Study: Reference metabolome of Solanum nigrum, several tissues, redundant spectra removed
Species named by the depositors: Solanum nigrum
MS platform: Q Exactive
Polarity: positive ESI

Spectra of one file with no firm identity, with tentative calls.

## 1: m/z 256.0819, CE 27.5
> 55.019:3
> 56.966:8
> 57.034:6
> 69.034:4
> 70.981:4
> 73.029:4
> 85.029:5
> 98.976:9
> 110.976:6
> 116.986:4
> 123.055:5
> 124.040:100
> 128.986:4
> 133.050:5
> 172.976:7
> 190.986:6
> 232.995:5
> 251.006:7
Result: C11H14NO6+; most likely C11H13NO6 as [M+H]+. No structure assigned.
Chance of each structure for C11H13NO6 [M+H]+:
  ribosylnicotinic acid, O=C([O-])c1ccc[n+](C2OC(CO)C(O)C2O)c1 (47%)
  O=C([O-])c1ccc[n+](C2OCC(O)C(O)C2O)c1 (10%)
  something else (43%)

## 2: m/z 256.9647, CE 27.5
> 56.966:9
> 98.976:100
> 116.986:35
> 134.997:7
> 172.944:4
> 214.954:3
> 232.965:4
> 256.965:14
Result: Likely inorganic or metal-containing ion.

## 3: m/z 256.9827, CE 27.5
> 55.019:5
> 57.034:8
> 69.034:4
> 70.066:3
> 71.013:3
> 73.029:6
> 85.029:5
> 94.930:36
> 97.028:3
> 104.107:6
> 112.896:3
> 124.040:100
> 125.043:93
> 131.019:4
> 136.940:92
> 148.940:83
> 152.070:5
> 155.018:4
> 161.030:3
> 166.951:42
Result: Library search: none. No confident formula. Neutral losses: C6H10O5 to 94.930.

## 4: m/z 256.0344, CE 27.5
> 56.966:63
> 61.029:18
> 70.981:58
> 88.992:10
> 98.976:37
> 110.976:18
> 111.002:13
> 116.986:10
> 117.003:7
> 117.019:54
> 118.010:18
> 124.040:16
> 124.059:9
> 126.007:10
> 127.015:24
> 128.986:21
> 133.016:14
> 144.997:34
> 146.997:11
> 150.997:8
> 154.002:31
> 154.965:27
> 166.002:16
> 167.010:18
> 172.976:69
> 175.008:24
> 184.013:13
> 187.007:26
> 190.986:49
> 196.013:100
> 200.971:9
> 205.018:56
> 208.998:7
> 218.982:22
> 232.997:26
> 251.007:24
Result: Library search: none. No confident formula. Neutral losses: C2H4O2 to 196.013. By mass alone: 124.040 C6H6NO2+, 117.019 C4H5O4+.

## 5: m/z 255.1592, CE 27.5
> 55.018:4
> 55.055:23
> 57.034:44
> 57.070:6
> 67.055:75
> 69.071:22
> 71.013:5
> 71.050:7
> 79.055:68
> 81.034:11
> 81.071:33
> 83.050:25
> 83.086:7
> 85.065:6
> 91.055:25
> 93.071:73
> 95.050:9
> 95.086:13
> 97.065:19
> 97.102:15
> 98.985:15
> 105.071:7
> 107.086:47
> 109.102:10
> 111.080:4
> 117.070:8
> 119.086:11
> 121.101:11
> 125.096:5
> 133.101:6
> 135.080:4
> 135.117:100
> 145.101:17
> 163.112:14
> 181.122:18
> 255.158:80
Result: Fragment formulas: 135.117 C10H15+, 107.086 C8H11+, 93.071 C7H9+, 79.055 C6H7+, 67.055 C5H7+, 57.034 C3H5O+. C14H23O4+; most likely C14H22O4 as [M+H]+. No structure assigned.

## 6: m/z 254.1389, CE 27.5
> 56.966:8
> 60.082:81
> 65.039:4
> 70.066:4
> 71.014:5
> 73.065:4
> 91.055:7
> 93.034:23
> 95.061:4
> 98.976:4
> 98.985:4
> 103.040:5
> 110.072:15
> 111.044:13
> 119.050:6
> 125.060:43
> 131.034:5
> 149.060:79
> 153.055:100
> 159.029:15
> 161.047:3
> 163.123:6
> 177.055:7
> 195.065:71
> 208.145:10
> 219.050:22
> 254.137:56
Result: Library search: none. No confident formula. Neutral losses: C3H9N to 195.065. By mass alone: 163.123 C10H15N2+, 153.055 C8H9O3+, 125.060 C7H9O2+, 111.044 C6H7O2+, 110.072 C5H8N3+, 103.040 C4H7O3+, 93.034 C6H5O+, 91.055 C7H7+. Often a marker: 110.072 (histidine immonium); isomers are possible.

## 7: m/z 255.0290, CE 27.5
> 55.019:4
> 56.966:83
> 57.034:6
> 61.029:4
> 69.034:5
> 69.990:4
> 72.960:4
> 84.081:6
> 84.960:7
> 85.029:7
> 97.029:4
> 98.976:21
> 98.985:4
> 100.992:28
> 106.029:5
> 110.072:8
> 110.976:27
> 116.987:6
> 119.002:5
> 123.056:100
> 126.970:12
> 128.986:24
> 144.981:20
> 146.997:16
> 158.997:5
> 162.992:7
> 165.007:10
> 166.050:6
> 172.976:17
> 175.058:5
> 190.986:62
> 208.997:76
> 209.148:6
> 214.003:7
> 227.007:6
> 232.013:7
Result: Reads as calcium adduct ion (CaC8H11N2O5+).

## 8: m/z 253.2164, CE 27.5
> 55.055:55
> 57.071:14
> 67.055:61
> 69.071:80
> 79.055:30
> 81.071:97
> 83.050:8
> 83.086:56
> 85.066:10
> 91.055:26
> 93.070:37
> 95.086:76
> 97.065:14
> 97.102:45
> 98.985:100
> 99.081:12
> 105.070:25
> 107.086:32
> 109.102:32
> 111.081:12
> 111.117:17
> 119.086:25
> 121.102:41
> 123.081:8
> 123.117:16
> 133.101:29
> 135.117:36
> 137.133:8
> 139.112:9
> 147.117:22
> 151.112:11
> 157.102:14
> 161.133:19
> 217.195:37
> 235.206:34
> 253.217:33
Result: The ion is C16H29O2+.
